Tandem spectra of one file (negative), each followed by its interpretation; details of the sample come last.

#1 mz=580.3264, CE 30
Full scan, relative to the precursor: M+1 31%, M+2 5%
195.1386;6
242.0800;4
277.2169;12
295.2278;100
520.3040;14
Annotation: A weak lead: LPC 18:2;O, C26H50NO8P, [M+HCOO]-. Confidence 0.95. Retention 73 s.
Assigned peaks: 520.3040 C25H47NO8P- loss of C2H4O2; 295.2278 C18H31O3-; 277.2169 C18H29O2-; 242.0800 C7H17NO6P-; 195.1386 C12H19O2-

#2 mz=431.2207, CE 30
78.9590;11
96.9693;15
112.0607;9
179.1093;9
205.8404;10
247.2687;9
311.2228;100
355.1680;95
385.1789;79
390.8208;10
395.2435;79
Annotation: Tentatively CC(C)(C)c1cc(CCC(=O)OCC(CO)(CO)CO)cc(C(C)(C)C)c1O (C22H36O6, [M+Cl]-). Another ion of the same compound would help confirm this. Confidence 0.62. The spectrum may be mixed. Retention 74 s.
Assigned peaks: 395.2435 C22H35O6- loss of HCl; 385.1789 C20H30ClO5- loss of C2H6O; 355.1680 C19H28ClO4- loss of C3H8O2; 311.2228 C18H31O4-; 96.9693 CH2ClO3-; 78.9590 CClO2-

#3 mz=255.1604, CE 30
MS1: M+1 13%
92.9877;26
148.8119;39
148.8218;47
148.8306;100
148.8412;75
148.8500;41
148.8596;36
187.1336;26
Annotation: Composition C14H23O4-; not identified further. A better scan would help confirm this. Much of the strong signal is not assigned to this ion. Retention 74 s.

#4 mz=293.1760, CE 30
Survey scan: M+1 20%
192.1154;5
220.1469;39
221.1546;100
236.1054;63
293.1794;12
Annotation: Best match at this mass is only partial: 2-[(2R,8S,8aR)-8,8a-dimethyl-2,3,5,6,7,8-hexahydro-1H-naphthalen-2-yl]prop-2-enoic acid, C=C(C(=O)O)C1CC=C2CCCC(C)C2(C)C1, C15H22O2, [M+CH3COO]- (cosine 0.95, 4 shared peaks). Ranked ion formulas (unconfirmed): C17H25O4- (74% of fragment height). Retention 74 s.

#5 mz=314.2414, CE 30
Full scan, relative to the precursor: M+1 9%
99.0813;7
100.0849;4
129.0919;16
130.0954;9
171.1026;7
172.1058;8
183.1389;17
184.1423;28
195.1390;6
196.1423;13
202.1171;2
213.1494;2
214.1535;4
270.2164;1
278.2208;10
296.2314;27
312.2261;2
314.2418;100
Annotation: Best ion formula, uncertain: C18H33O4-. What was isolated is the M+1 isotope of that ion. Retention 73 s.

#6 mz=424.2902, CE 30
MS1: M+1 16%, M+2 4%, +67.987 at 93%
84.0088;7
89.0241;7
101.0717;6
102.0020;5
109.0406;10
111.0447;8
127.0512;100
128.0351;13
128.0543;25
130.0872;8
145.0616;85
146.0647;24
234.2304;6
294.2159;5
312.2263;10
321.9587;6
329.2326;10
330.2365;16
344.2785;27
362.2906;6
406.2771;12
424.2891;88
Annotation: Ion C23H39N2O5-, likely [M-H]- of C23H40N2O5; structure open. Likely class: Carboxylic acids and derivatives. What was isolated is the M+1 isotope of that ion. Confidence 0.92. Retention 73 s.

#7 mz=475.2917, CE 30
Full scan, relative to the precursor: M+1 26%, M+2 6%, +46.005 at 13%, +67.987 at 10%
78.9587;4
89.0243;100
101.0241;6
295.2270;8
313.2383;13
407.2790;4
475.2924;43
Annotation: Best ion formula, uncertain: C24H43O9-. Confidence 0.53. Retention 72 s.
Assigned peaks: 475.2924 C24H43O9- precursor; 313.2383 C18H33O4-; 295.2270 C18H31O3-; 101.0241 C4H5O3-; 89.0243 C3H5O3-

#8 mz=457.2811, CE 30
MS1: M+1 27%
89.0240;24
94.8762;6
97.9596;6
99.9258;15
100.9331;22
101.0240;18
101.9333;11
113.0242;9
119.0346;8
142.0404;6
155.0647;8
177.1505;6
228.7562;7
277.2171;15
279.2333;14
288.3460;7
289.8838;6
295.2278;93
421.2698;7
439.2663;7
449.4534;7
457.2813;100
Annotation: Best ion formula, uncertain: C24H41O8-. A better scan would help confirm this. Confidence 0.73. Retention 73 s.
Assigned peaks: 457.2813 C24H41O8- precursor; 295.2278 C18H31O3-; 279.2333 C18H31O2-; 277.2171 C18H29O2-; 177.1505 C9H21O3-; 119.0346 C4H7O4-; 113.0242 C5H5O3-; 101.0240 C4H5O3-; 89.0240 C3H5O3-

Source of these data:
Sample origin: Helicoverpa armigera
Acquired on: Thermo Fusion Tribrid Orbitrap
Preparation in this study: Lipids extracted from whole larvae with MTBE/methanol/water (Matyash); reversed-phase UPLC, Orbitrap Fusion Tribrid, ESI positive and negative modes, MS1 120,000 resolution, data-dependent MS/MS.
Method: negative mode
Time: late response (48 h)
Material: whole larvae
Medium: artificial diet
Treatment: artificial diet (control)
Data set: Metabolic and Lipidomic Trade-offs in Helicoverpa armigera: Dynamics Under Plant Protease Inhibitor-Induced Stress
